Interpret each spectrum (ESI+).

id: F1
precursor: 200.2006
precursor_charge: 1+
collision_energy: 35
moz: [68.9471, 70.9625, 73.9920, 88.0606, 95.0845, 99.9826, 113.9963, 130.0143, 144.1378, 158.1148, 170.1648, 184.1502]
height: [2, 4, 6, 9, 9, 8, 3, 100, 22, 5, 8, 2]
Best ion formula, uncertain: C12H26NO+. A better scan would help confirm this. Much of the strong signal is not assigned to this ion. It comes off at 81.2 min.

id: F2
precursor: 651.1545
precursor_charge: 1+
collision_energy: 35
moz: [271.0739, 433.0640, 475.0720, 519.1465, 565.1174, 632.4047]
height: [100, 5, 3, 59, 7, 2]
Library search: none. Ranked ion formulas (unconfirmed): C23H32N4O16P+ (score 0.24, explains 91%). It comes off at 81.0 min.

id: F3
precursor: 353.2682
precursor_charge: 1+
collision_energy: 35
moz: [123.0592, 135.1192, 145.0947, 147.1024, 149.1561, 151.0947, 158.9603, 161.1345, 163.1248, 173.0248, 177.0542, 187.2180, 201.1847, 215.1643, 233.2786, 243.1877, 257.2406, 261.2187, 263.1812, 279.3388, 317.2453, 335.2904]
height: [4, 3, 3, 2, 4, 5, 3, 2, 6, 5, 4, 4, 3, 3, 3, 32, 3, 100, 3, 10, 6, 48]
Best ion formula, uncertain: C21H37O4+. The call may need more than this one scan. Much of the strong signal is not assigned to this ion. It comes off at 80.9 min.

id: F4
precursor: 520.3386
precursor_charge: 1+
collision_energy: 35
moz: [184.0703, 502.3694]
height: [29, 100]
Best ion formula, uncertain: C26H51NO7P+. Much of the strong signal is not assigned to this ion. It comes off at 82.0 min.

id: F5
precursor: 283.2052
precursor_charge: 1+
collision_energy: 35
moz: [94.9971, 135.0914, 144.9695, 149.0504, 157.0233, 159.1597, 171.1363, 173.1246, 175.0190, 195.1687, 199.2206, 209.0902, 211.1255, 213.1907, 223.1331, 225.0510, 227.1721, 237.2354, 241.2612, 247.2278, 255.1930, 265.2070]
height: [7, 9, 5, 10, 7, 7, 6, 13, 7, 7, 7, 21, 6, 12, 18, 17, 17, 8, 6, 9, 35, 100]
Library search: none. Formula: undetermined. It comes off at 82.5 min.

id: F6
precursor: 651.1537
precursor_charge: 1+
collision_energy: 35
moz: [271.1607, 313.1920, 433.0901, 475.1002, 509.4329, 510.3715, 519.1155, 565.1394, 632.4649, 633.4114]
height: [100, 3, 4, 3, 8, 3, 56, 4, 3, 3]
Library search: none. Ranked ion formulas (unconfirmed): C23H32N4O16P+ (score 0.09, explains 75%). It comes off at 83.7 min.

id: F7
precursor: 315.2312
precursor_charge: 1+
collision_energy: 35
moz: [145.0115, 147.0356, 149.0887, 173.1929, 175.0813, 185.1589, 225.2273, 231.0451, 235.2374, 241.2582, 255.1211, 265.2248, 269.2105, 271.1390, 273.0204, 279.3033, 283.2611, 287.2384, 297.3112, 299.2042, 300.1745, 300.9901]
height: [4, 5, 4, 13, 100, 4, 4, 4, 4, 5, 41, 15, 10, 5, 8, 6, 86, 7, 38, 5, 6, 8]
Best ion formula, uncertain: C21H31O2+. A better scan would help confirm this. Much of the strong signal is not assigned to this ion. It comes off at 82.2 min.

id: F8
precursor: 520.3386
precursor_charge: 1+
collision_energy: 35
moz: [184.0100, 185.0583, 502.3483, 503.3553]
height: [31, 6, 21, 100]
Best ion formula, uncertain: C26H51NO7P+. A better scan would help confirm this. Much of the strong signal is not assigned to this ion. It comes off at 82.0 min.

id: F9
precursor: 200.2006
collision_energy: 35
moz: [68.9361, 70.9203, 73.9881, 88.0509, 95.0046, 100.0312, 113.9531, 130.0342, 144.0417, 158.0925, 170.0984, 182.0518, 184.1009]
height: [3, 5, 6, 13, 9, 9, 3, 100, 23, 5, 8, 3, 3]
Best ion formula, uncertain: C12H26NO+. Much of the strong signal is not assigned to this ion. It comes off at 81.6 min.

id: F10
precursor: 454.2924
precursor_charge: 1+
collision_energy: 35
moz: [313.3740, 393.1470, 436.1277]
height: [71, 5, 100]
Best ion formula, uncertain: C21H45NO7P+. Much of the strong signal is not assigned to this ion. It comes off at 83.3 min.

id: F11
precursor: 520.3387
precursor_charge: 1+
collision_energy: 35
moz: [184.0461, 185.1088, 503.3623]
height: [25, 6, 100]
Best ion formula, uncertain: C26H51NO7P+. A better scan would help confirm this. Much of the strong signal is not assigned to this ion. It comes off at 82.0 min.

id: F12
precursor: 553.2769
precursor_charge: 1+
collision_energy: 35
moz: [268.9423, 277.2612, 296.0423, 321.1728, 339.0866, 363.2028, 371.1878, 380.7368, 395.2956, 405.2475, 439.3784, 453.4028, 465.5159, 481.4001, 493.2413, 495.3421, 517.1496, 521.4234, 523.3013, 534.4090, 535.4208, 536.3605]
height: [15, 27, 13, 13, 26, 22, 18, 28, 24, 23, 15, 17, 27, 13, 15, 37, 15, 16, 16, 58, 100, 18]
Best ion formula, uncertain: C30H42NaO8+. Much of the strong signal is not assigned to this ion. The spectrum may be mixed. It comes off at 81.2 min.

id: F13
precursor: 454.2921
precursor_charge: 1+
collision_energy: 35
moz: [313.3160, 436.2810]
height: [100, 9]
Best ion formula, uncertain: C21H45NO7P+. It comes off at 81.7 min.

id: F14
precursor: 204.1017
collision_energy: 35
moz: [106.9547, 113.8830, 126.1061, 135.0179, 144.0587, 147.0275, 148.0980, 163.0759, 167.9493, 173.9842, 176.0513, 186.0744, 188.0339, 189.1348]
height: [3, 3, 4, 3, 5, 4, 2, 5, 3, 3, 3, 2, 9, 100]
Best ion formula, uncertain: C12H14NO2+. A better scan would help confirm this. Much of the strong signal is not assigned to this ion. It comes off at 82.1 min.

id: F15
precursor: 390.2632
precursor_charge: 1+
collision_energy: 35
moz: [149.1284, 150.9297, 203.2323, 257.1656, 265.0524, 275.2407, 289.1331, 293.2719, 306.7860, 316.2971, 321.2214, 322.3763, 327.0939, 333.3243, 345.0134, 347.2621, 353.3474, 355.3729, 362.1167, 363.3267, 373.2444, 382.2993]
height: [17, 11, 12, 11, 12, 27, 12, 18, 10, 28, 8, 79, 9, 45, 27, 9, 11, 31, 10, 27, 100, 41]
Best ion formula, uncertain: C23H36NO4+. Much of the strong signal is not assigned to this ion. It comes off at 83.2 min.

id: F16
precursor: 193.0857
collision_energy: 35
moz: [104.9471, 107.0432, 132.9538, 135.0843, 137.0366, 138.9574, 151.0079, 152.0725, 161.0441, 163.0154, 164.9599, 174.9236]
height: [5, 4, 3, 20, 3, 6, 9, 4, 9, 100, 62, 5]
Best ion formula, uncertain: C11H13O3+. A better scan would help confirm this. Much of the strong signal is not assigned to this ion. It comes off at 82.1 min.

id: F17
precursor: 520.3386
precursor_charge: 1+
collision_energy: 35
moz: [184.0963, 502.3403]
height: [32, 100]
Best ion formula, uncertain: C26H51NO7P+. Much of the strong signal is not assigned to this ion. It comes off at 81.9 min.

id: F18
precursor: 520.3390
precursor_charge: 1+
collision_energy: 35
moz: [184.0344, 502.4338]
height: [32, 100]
Best ion formula, uncertain: C26H51NO7P+. A better scan would help confirm this. Much of the strong signal is not assigned to this ion. It comes off at 81.6 min.

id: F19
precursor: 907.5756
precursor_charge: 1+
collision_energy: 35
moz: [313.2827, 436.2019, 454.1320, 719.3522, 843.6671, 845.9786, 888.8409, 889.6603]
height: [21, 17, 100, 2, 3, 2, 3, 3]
Best ion formula, uncertain: C42H89N2O14P2+. This ion alone may not settle the call. It comes off at 83.5 min.

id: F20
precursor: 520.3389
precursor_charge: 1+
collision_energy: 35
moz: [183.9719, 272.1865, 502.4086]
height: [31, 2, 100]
Best ion formula, uncertain: C26H51NO7P+. A better scan would help confirm this. Much of the strong signal is not assigned to this ion. It comes off at 82.4 min.

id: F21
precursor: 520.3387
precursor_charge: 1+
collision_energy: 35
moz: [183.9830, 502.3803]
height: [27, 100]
Best ion formula, uncertain: C26H51NO7P+. A better scan would help confirm this. Much of the strong signal is not assigned to this ion. It comes off at 82.0 min.

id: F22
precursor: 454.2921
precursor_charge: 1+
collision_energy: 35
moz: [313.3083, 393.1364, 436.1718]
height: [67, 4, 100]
Best ion formula, uncertain: C21H45NO7P+. A better scan would help confirm this. Much of the strong signal is not assigned to this ion. It comes off at 83.6 min.

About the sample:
Listed for the study as a whole: Petroselinum crispum, blank sample
Mass spectrometer: LTQ-FT (Thermo Fisher Scientific)
Run details: tissue: shoot; cultivar: Paramount; treatment: greenhouse grown
Data set: LC-MS analysis of parsley
Accession: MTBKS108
